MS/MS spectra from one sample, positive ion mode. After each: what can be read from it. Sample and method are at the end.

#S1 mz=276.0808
57.069 4 C4H9+
117.056 6
169.073 5
182.081 6
193.944 3
210.059 10 C10H12NO2S+ (loss of C3H2N2)
215.028 4
226.044 7 C12H8N3S+ (loss of CH6O2)
229.031 15
232.062 14
243.043 22
244.052 100 C12H10N3OS+ (loss of CH4O)
258.076 7
276.080 55 precursor
Interpretation: [M+H]+ of C13H13N3O2S, probably Collismycin A, COc1cc(-c2ccccn2)nc(C=NO)c1SC. Retention 1476 s.
Possible structures for C13H13N3O2S [M+H]+ (probability): Collismycin A, COc1cc(-c2ccccn2)nc(C=NO)c1SC (81%); something else (19%)

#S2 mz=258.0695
83.084 10
141.126 13
180.200 3
182.065 16
185.073 13 C11H9N2O+ (loss of C2H3NS)
188.040 7
203.105 8
210.066 6 C12H8N3O+ (loss of CH4S)
243.044 40
258.069 100 precursor
Interpretation: Best ion formula, uncertain: C13H12N3OS+. This ion alone may not settle the call. Retention 1464 s.

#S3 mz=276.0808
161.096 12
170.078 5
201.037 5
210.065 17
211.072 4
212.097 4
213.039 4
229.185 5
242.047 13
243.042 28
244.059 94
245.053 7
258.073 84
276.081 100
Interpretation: Best ion formula, uncertain: C13H14N3O2S+. This scan alone may not settle the call. Retention 1463 s.

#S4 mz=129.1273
55.935 35
57.065 20
69.069 100 C5H9+ (loss of C3H8O)
73.064 4 C4H9O+ (loss of C4H8)
88.071 36
Interpretation: Ion C8H17O+, likely [M+H]+ of C8H16O; structure open. Retention 1499 s.
Possible structures for C8H16O [M+H]+ (probability): Octanal, CCCCCCCC=O (18%); 2-Ethylhexanal, CCCCC(C=O)CC (8%); octan-3-one, CCCCCC(=O)CC (7%); 6-Methylheptan-2-one, CC(=O)CCCC(C)C (6%); 2-methyl-3-heptanone, CCCCC(=O)C(C)C (5%); something else (56%)

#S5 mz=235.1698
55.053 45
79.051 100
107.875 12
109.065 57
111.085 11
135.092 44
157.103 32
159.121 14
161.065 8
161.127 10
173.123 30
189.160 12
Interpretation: Best ion formula, uncertain: C15H23O2+. Some main peaks are unassigned, so the spectrum may be mixed. Retention 1467 s.

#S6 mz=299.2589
57.069 70 C4H9+
67.054 34 C5H7+
69.069 21 C5H9+
71.090 100
85.100 18 C6H13+
103.088 29
282.036 4
Interpretation: The ion is C18H35O3+. Retention 1493 s.

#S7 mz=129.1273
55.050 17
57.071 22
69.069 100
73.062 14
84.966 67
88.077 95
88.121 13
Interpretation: Ion C8H17O+, likely [M+H]+ of C8H16O; structure open. Some main peaks are unassigned, so the spectrum may be mixed. Retention 1484 s.

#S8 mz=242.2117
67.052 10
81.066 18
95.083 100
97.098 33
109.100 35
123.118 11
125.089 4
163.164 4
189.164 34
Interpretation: The ion is C14H28NO2+. This scan alone may not settle the call. Some main peaks are unassigned, so the spectrum may be mixed. Retention 1470 s.

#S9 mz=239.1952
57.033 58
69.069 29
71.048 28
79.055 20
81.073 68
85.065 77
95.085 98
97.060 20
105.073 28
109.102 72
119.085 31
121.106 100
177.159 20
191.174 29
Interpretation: No formula scored well. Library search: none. Retention 1494 s.

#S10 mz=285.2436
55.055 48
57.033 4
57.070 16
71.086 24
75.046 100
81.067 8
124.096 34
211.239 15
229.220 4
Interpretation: By mass alone: 75.046 C3H7O2+, 71.086 C5H11+, 57.070 C4H9+, 55.055 C4H7+. No formula scored well. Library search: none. Retention 1464 s.

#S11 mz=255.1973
57.072 9 C4H9+ (loss of C11H18O3)
69.069 18 C5H9+ (loss of C10H18O3)
71.047 36 C4H7O+ (loss of C11H20O2)
81.069 7 C6H9+ (loss of C9H18O3)
83.087 28 C6H11+ (loss of C9H16O3)
93.064 57
95.085 85 C7H11+ (loss of C8H16O3)
127.076 70 C7H11O2+ (loss of C8H16O)
129.070 65 C10H9+ (loss of C5H18O3)
135.082 57 C9H11O+ (loss of C6H16O2)
153.088 45
173.135 100
181.120 39
237.190 38
Interpretation: Best ion formula, uncertain: C15H27O3+. This scan alone may not settle the call. Retention 1497 s.

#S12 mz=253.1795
81.068 18
85.065 13 C5H9O+ (loss of C10H16O2)
95.084 100 C7H11+ (loss of C8H14O3)
99.073 8
101.053 22
101.077 12
105.071 16 C8H9+ (loss of C7H16O3)
111.082 14
119.085 46 C9H11+ (loss of C6H14O3)
121.103 43
127.073 17
142.090 13
217.146 14
235.162 17
Interpretation: Best ion formula, uncertain: C15H25O3+. Retention 1482 s.

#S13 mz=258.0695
130.997 8
137.022 3
198.066 20 C11H8N3O+ (loss of C2H4S)
203.104 6
209.145 6
210.064 56 C12H8N3O+ (loss of CH4S)
211.248 1
242.024 8
243.043 37
244.006 1
258.069 100 precursor
Interpretation: Best ion formula, uncertain: C13H12N3OS+. This ion alone may not settle the call. Retention 1476 s.

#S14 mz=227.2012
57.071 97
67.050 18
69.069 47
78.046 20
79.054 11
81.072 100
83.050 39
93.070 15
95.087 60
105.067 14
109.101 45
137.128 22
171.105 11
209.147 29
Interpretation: By mass alone: 95.087 C7H11+, 69.069 C5H9+, 57.071 C4H9+. No formula scored well. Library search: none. Retention 1490 s.

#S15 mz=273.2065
55.053 100 C4H7+
67.055 37 C5H7+
69.069 96 C5H9+
79.055 55 C6H7+ (loss of C9H22O4)
83.087 54 C6H11+ (loss of C9H18O4)
93.069 18 C7H9+ (loss of C8H20O4)
95.085 79 C7H11+ (loss of C8H18O4)
107.084 48 C8H11+ (loss of C7H18O4)
121.102 27 C9H13+ (loss of C6H16O4)
135.086 25
139.108 29
167.107 28
185.122 21
237.189 67
Interpretation: Best ion formula, uncertain: C15H29O4+. Retention 1497 s.
Possible structures for C15H28O4 [M+H]+ (probability): 14-methoxy-14-oxotetradecanoic acid, COC(=O)CCCCCCCCCCCCC(=O)O (14%); something else (86%)

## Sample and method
Organism or sample type: Nocardia sp.
Instrument: 6530A Q-TOF LC/MS
Latitude and longitude as deposited: 26.59 N, 102.03 W
Strain: CC227C
Title: Mexican Actinobacterial Isolates
Accession: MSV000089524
